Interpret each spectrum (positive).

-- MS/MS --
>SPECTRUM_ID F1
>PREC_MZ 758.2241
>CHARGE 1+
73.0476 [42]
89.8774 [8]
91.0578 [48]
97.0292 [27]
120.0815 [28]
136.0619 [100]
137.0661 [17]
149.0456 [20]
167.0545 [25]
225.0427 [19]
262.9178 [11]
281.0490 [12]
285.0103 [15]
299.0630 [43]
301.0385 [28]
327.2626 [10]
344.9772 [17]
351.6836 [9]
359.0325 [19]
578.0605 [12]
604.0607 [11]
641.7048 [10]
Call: Low-mass fragments fit 136.0619 C5H6N5+, 97.0292 C5H5O2+. Often a marker: 136.0619 (protonated adenine); isomers are possible.

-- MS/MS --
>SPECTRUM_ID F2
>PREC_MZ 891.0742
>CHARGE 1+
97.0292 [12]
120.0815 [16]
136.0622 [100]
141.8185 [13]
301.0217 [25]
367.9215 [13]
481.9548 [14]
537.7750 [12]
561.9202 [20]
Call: Low-mass fragments fit 97.0292 C5H5O2+.

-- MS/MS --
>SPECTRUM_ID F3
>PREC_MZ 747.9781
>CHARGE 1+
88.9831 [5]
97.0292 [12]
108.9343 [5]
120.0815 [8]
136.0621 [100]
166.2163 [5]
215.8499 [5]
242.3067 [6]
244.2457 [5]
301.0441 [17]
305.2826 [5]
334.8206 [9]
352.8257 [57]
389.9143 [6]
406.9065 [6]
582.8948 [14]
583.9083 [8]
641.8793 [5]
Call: Low-mass fragments fit 97.0292 C5H5O2+.

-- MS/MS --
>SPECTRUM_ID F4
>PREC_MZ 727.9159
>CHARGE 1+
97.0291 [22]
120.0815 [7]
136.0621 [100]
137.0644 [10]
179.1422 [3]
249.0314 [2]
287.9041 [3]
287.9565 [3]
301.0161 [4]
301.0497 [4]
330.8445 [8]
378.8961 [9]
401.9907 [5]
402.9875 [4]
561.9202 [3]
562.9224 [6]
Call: Low-mass fragments fit 97.0291 C5H5O2+.

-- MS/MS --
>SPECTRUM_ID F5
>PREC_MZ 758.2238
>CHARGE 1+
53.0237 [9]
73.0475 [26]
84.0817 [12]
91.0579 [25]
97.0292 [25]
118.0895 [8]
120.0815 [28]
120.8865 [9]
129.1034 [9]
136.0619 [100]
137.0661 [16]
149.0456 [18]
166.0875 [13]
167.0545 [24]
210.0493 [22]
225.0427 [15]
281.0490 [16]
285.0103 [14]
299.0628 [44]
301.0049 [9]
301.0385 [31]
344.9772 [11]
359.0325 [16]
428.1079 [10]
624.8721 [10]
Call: Low-mass fragments fit 136.0619 C5H6N5+, 97.0292 C5H5O2+. Often a marker: 136.0619 (protonated adenine); isomers are possible.

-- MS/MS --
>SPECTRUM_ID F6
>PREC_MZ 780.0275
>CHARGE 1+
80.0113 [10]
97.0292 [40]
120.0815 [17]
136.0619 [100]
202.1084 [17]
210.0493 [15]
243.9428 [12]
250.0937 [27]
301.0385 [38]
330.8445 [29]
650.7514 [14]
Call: Low-mass fragments fit 136.0619 C5H6N5+, 97.0292 C5H5O2+. Often a marker: 136.0619 (protonated adenine); isomers are possible.

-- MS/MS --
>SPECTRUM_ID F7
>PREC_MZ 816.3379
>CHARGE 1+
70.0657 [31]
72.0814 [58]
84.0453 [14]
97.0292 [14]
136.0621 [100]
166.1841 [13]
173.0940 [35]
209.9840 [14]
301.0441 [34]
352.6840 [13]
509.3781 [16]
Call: Low-mass fragments fit 97.0292 C5H5O2+, 72.0814 C4H10N+, 70.0657 C4H8N+. Often a marker: 70.0657 (proline immonium); isomers are possible.

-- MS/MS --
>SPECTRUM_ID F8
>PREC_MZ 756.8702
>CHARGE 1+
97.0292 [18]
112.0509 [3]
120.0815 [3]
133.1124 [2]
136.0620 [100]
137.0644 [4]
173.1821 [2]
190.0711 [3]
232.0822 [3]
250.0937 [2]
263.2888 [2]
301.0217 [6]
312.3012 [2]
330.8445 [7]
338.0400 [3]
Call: Low-mass fragments fit 136.0620 C5H6N5+, 97.0292 C5H5O2+. Often a marker: 136.0620 (protonated adenine); isomers are possible.

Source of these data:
Source given for the study: Rattus norvegicus
Instrument: Thermo Q Exactive HF-X Orbitrap
Method: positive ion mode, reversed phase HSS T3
Sample metadata: chromatography: Reversed phase; ACQUITY UPLC HSS T3 (100 x 2.1mm,1.8um); material: Rat H9C2 cell line
Dataset: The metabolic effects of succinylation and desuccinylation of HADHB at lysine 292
